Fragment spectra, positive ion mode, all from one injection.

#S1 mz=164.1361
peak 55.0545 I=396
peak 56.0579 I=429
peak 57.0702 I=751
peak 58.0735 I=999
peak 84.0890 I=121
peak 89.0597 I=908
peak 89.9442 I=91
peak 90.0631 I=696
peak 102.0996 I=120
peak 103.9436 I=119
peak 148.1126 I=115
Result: Not annotated. Retention 9.4 min.

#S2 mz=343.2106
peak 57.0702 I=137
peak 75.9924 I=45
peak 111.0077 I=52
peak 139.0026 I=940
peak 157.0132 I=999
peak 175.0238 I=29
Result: Tentatively tributyl (Z)-prop-1-ene-1,2,3-tricarboxylate, CCCCOC(=O)C=C(CC(=O)OCCCC)C(=O)OCCCC or a related isomer (C18H30O6, [M+H]+). Class: Carboxylic acids and derivatives. Estimated probability 0.53. Retention 9.6 min.
Peak assignments: 57.0702 C4H9+; 111.0077 C5H3O3+; 157.0132 C6H5O5+

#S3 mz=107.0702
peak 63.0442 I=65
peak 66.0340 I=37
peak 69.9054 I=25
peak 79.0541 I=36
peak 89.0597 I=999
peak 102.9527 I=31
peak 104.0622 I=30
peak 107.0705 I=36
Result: Tentatively Diethylene glycol, OCCOCCO or a related isomer (C4H10O3, [M+H]+). Class: Organooxygen compounds. Estimated probability 0.52. Retention 9.5 min.
Peak assignments: 63.0442 C2H7O2+ (loss of C2H4O); 89.0597 C4H9O2+ (loss of H2O); 107.0705 precursor
Chance of each structure for C4H10O3 [M+H]+: Diethylene glycol, OCCOCCO 47%; other 53%

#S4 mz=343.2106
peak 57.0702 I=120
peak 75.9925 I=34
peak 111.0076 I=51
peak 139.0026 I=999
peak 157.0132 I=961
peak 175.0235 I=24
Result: Tentatively tributyl (Z)-prop-1-ene-1,2,3-tricarboxylate, CCCCOC(=O)C=C(CC(=O)OCCCC)C(=O)OCCCC or a related isomer (C18H30O6, [M+H]+). Estimated probability 0.53. Retention 9.4 min.
Peak assignments: 57.0702 C4H9+; 111.0076 C5H3O3+; 157.0132 C6H5O5+

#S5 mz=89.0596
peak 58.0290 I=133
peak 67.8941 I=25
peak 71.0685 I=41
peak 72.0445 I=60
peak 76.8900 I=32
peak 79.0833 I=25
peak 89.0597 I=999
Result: Fragments with one fitting formula: 58.0290 C2H4NO+. Retention 9.5 min.

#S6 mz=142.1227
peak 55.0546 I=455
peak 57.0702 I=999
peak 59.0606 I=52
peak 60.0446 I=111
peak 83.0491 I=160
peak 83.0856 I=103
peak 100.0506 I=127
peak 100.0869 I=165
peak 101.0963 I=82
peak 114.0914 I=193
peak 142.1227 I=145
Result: Best ion formula, uncertain: C8H16NO+. Estimated probability 0.80. Retention 9.3 min.
Peak assignments: 55.0546 C4H7+ (loss of C4H9NO); 57.0702 C4H9+ (loss of C4H7NO); 60.0446 C2H6NO+ (loss of C6H10); 83.0491 C5H7O+ (loss of C3H9N); 83.0856 C6H11+ (loss of C2H5NO); 101.0963 C6H13O+ (loss of C2H3N); 114.0914 C6H12NO+ (loss of C2H4); 142.1227 precursor

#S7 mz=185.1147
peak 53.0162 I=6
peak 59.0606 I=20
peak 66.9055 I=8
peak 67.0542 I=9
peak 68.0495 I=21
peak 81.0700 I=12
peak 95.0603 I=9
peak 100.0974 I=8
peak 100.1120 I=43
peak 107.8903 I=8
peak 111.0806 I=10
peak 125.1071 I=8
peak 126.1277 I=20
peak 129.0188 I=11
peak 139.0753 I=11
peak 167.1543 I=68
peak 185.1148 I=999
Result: Fragments with one fitting formula: 125.1071 C7H13N2+, 111.0806 C7H11O+. Retention 9.5 min.

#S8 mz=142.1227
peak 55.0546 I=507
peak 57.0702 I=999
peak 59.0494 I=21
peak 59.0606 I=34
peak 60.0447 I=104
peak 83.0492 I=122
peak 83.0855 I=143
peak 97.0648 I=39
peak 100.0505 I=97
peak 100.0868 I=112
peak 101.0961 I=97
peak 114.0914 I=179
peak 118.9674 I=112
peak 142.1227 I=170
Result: Best ion formula, uncertain: C8H16NO+. Estimated probability 0.80. Retention 9.4 min.
Peak assignments: 55.0546 C4H7+ (loss of C4H9NO); 57.0702 C4H9+ (loss of C4H7NO); 60.0447 C2H6NO+ (loss of C6H10); 83.0492 C5H7O+ (loss of C3H9N); 83.0855 C6H11+ (loss of C2H5NO); 101.0961 C6H13O+ (loss of C2H3N); 114.0914 C6H12NO+ (loss of C2H4); 142.1227 precursor

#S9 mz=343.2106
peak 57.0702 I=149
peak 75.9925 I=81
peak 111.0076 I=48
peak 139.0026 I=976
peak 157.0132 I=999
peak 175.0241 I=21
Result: Tentatively tributyl (Z)-prop-1-ene-1,2,3-tricarboxylate, CCCCOC(=O)C=C(CC(=O)OCCCC)C(=O)OCCCC or a related isomer (C18H30O6, [M+H]+). Class: Carboxylic acids and derivatives. Estimated probability 0.53. Retention 9.5 min.
Peak assignments: 57.0702 C4H9+; 111.0076 C5H3O3+; 157.0132 C6H5O5+

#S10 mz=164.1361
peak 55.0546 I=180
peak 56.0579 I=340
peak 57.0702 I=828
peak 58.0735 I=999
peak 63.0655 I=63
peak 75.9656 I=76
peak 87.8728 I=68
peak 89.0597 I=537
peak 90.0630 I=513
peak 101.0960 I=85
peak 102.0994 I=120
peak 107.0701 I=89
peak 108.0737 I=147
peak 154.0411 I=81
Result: Precursor loses C4H8 to 108.0737. Retention 9.5 min.

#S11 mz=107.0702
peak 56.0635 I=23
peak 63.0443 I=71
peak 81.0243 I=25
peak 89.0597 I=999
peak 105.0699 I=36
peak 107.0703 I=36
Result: Tentatively Diethylene glycol, OCCOCCO or a related isomer (C4H10O3, [M+H]+). Estimated probability 0.52. Retention 9.3 min.
Peak assignments: 63.0443 C2H7O2+ (loss of C2H4O); 89.0597 C4H9O2+ (loss of H2O); 107.0703 precursor
Chance of each structure for C4H10O3 [M+H]+: Diethylene glycol, OCCOCCO 47%; other 53%

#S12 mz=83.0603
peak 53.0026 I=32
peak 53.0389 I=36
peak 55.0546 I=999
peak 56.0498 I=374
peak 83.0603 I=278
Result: Ion C4H7N2+, likely [M+H]+ of C4H6N2; structure open. The spectrum may be mixed. Retention 9.4 min.

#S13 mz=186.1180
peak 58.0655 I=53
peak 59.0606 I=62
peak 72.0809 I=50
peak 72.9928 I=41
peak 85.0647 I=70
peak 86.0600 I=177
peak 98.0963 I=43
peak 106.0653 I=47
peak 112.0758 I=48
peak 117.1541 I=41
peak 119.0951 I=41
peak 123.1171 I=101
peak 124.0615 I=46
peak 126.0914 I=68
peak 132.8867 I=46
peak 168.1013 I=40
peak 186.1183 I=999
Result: Fragments with one fitting formula: 123.1171 C9H15+. Retention 9.2 min.

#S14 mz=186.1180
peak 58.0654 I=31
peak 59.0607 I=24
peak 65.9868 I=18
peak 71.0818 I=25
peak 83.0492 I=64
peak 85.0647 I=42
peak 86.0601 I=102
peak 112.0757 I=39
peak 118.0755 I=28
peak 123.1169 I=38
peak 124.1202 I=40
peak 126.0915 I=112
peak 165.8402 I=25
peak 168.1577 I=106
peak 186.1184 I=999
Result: Fragments with one fitting formula: 123.1169 C9H15+. Retention 9.5 min.

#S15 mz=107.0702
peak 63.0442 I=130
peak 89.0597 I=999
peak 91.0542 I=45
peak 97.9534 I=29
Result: Tentatively Diethylene glycol, OCCOCCO or a related isomer (C4H10O3, [M+H]+). Class: Organooxygen compounds. Estimated probability 0.52. Retention 9.4 min.
Peak assignments: 63.0442 C2H7O2+ (loss of C2H4O); 89.0597 C4H9O2+ (loss of H2O)
Chance of each structure for C4H10O3 [M+H]+: Diethylene glycol, OCCOCCO 47%; other 53%

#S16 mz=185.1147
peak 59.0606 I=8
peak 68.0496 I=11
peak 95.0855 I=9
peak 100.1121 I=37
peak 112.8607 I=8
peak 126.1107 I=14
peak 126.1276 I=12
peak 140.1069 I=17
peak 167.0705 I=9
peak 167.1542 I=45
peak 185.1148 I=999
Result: Fragments with one fitting formula: 140.1069 C8H14NO+. Retention 9.4 min.

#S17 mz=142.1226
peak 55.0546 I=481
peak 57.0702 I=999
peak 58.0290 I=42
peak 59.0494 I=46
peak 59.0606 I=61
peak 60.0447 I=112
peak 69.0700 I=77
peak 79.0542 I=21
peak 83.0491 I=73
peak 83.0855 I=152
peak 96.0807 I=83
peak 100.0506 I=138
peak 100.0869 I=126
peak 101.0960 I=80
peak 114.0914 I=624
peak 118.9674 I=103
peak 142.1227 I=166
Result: Best ion formula, uncertain: C8H16NO+. Estimated probability 0.80. Retention 9.5 min.
Peak assignments: 55.0546 C4H7+ (loss of C4H9NO); 57.0702 C4H9+ (loss of C4H7NO); 58.0290 C2H4NO+ (loss of C6H12); 59.0494 C3H7O+ (loss of C5H9N); 60.0447 C2H6NO+ (loss of C6H10); 69.0700 C5H9+ (loss of C3H7NO); 83.0491 C5H7O+ (loss of C3H9N); 83.0855 C6H11+ (loss of C2H5NO); 96.0807 C6H10N+ (loss of C2H6O); 101.0960 C6H13O+ (loss of C2H3N); 114.0914 C6H12NO+ (loss of C2H4); 142.1227 precursor

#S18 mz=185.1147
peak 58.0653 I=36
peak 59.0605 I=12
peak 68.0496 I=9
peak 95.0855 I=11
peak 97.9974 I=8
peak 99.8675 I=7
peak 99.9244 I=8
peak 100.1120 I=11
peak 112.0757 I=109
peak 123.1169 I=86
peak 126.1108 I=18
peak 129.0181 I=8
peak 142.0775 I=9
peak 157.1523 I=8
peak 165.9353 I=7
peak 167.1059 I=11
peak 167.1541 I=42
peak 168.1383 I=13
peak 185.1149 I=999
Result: Precursor loses H2O to 167.1059. Fragments with one fitting formula: 112.0757 C6H10NO+. Retention 9.3 min.

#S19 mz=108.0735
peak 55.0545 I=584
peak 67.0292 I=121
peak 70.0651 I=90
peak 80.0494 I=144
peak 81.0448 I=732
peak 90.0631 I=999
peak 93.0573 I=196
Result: Best ion formula, uncertain: C4H11O3+. What was isolated is the M+1 isotope of that ion. Retention 9.5 min.

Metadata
Acquired on: Thermo Exactive Plus Orbitrap
Run type: blank
Method: HILIC, positive mode
Dataset: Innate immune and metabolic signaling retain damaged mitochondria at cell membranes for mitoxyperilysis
